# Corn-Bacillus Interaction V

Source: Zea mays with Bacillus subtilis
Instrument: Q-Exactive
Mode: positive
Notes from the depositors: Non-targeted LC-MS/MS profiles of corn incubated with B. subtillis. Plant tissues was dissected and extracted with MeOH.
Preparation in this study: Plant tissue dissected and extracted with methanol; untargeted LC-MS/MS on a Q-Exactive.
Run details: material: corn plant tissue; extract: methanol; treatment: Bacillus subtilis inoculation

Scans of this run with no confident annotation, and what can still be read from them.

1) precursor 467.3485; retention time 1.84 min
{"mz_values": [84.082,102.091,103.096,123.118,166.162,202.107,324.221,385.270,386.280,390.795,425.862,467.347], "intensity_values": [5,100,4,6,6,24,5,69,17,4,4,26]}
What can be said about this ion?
Best ion formula, uncertain: C26H47N2O5+. This ion alone may not settle the call. (p = 0.59).
Peak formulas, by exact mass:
  84.082 C5H10N+
  102.091 C5H12NO+
  123.118 C9H15+
  202.107 C9H16NO4+
  385.270 C20H37N2O5+ (loss of C6H10)
  467.347 C26H47N2O5+ precursor

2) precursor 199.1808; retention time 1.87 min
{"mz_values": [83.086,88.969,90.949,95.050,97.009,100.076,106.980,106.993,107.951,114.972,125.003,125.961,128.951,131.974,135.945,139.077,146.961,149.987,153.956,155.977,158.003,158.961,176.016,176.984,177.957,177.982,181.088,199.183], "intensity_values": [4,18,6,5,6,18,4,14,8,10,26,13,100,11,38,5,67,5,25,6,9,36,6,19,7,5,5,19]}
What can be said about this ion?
Best ion formula, uncertain: C11H23N2O+. This spectrum alone may not be enough to confirm it. Some main peaks are unassigned, so the spectrum may be mixed.

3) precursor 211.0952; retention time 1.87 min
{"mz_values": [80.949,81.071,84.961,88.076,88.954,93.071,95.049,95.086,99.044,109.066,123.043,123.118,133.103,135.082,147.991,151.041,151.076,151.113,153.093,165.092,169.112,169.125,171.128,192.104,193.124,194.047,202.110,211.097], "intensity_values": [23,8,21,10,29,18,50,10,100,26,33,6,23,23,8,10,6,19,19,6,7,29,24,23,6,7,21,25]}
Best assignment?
Best ion formula, uncertain: C9H16NaO4+. A better scan would help confirm this.

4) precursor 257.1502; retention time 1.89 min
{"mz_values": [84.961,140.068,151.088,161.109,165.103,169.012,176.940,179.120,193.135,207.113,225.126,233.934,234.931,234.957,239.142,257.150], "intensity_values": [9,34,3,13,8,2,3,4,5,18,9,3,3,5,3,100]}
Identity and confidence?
Best ion formula, uncertain: C12H21N2O4+. This ion alone may not settle the call.

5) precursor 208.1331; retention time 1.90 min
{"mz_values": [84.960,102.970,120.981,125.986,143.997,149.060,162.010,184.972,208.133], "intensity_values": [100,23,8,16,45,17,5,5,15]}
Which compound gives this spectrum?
Best ion formula, uncertain: C12H18NO2+. Some main peaks are unassigned, so the spectrum may be mixed.

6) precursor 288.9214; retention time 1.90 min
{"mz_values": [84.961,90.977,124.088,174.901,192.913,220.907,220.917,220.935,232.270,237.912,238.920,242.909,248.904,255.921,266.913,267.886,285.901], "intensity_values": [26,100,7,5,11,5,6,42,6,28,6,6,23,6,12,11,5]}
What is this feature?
Reads as inorganic or metal-containing ion. (p = 0.80)

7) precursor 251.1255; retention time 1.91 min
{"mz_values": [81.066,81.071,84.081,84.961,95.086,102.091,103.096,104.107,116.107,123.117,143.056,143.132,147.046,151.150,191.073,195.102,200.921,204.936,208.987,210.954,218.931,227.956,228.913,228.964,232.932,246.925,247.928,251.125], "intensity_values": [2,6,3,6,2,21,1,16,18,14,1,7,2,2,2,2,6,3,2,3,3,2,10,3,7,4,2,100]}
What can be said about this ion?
By mass alone: 123.117 C9H15+, 104.107 C5H14NO+, 95.086 C7H11+, 84.081 C5H10N+, 81.071 C6H9+. Possible markers: 104.107 (choline).

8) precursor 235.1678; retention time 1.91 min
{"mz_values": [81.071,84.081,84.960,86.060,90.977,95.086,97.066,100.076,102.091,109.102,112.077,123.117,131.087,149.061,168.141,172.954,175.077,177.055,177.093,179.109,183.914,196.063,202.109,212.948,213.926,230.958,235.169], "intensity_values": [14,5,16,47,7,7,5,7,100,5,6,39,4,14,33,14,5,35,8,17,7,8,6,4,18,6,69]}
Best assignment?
Best ion formula, uncertain: C15H23O2+. This spectrum alone may not be enough to confirm it. Some main peaks are unassigned, so the spectrum may be mixed.

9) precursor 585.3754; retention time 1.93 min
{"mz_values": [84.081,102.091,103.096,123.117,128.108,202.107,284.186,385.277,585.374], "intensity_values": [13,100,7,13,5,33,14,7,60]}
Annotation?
Best ion formula, uncertain: C30H53N2O9+. (p = 0.69).
Peak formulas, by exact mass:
  84.081 C5H10N+
  102.091 C5H12NO+
  123.117 C9H15+
  128.108 C7H14NO+
  202.107 C9H16NO4+
  284.186 C15H26NO4+
  585.374 C30H53N2O9+ precursor
Structure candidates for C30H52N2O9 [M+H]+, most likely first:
  CC1(C)CC(OC(=O)CCC(=O)OC2CC(C)(C)N(CCOC(=O)CCC(=O)O)C(C)(C)C2)CC(C)(C)N1CCO (in silico), p=0.10
  none of these, p=0.90

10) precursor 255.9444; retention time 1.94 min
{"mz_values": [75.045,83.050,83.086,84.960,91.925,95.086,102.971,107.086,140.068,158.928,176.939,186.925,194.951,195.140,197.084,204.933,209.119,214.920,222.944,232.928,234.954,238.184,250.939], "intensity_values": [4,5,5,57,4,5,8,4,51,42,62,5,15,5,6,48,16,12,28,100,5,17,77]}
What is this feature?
Reads as inorganic or metal-containing ion. (p = 0.80)

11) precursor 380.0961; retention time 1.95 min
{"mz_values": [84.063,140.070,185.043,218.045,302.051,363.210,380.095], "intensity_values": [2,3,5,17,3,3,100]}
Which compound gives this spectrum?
Tentatively HMBOA + O-Hex, COc1ccc2c(c1)OC(OC1OC(CO)C(O)C(O)C1O)C(=O)N2 or a related isomer (C15H19NO9, [M+Na]+). A better scan would help confirm this. (p = 0.66).
Peak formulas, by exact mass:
  140.070 C7H10NO2+
  218.045 C11H8NO4+
  380.095 C15H19NNaO9+ precursor
Structure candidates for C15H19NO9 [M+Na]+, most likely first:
  HMBOA + O-Hex, COc1ccc2c(c1)OC(OC1OC(CO)C(O)C(O)C1O)C(=O)N2, p=0.66
  cyclo-dopa 5-O-glucoside, O=C(O)C1Cc2cc(OC3OC(CO)C(O)C(O)C3O)c(O)cc2N1, p=0.07
  O=C1Nc2ccc(CO)cc2OC1OC1OC(CO)C(O)C(O)C1O, p=0.03
  none of these, p=0.24

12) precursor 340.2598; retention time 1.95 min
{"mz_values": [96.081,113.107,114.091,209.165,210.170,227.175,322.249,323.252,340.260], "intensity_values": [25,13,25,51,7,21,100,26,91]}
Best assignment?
Likely O=C1CCCCCNC(=O)CCCCCNC(=O)CCCCCN1 (C18H33N3O3, [M+H]+). (p = 0.74).
Peak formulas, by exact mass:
  96.081 C6H10N+
  113.107 C6H13N2+
  114.091 C6H12NO+
  209.165 C12H21N2O+
  227.175 C12H23N2O2+
  322.249 C18H32N3O2+ (loss of H2O)
  340.260 C18H34N3O3+ precursor
Structure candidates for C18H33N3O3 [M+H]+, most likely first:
  O=C1CCCCCNC(=O)CCCCCNC(=O)CCCCCN1, p=0.74
  none of these, p=0.26

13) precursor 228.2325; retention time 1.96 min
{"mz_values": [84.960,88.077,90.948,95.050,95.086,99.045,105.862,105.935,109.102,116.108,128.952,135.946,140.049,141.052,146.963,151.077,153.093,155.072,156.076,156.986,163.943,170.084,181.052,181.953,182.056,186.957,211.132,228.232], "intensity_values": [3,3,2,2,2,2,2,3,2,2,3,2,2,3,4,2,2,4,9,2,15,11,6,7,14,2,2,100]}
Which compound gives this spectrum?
Best ion formula, uncertain: C14H30NO+. A better scan would help confirm this.

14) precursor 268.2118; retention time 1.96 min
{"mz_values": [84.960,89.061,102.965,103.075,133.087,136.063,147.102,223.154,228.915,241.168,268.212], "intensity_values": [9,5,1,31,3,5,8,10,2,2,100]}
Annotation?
Ion C12H30NO5+, likely [M+NH4]+ of C12H26O5; structure open. (p = 0.82).
Peak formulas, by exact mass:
  89.061 C4H9O2+
  103.075 C5H11O2+
  133.087 C6H13O3+
  147.102 C7H15O3+
  223.154 C10H23O5+ (loss of C2H7N)
  268.212 C12H30NO5+ precursor
Structure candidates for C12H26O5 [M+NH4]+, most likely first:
  1-[2-[2-[2-(2-methoxyethoxy)ethoxy]ethoxy]ethoxy]propane, CCCOCCOCCOCCOCCOC, p=0.11
  none of these, p=0.89

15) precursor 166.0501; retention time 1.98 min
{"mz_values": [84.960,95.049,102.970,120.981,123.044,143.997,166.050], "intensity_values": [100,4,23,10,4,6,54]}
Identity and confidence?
Best ion formula, uncertain: C8H8NO3+. Possibly formed in the source. Some main peaks are unassigned, so the spectrum may be mixed.

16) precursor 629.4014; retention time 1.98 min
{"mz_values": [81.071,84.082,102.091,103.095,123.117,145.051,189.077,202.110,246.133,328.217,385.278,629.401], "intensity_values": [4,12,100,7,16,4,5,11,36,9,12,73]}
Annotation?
Best ion formula, uncertain: C32H57N2O10+. (p = 0.60).
Peak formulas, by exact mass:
  81.071 C6H9+
  84.082 C5H10N+
  102.091 C5H12NO+
  123.117 C9H15+
  246.133 C11H20NO5+
  629.401 C32H57N2O10+ precursor
Structure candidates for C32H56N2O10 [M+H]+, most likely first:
  CC1(C)CC(OC(=O)CCC(=O)OCCOC(=O)CCC(=O)OC2CC(C)(C)N(CCO)C(C)(C)C2)CC(C)(C)N1CCO (in silico), p=0.14
  none of these, p=0.86

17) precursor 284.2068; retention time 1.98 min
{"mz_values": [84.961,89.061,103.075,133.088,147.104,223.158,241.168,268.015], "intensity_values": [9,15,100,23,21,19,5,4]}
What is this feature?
Best ion formula, uncertain: C12H30NO6+. (p = 0.66).
Peak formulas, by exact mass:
  89.061 C4H9O2+
  103.075 C5H11O2+

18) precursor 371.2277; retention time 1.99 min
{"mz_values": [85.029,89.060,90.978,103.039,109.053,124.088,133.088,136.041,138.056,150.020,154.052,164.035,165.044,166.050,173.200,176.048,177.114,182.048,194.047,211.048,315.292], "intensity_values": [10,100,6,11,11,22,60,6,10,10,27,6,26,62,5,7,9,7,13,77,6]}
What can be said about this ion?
Best ion formula, uncertain: C16H35O9+. This ion alone may not settle the call. Some main peaks are unassigned, so the spectrum may be mixed.

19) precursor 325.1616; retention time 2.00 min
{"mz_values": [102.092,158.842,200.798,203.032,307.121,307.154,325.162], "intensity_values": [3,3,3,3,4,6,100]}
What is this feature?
Best ion formula, uncertain: C15H26NaO6+. A better scan would help confirm this.
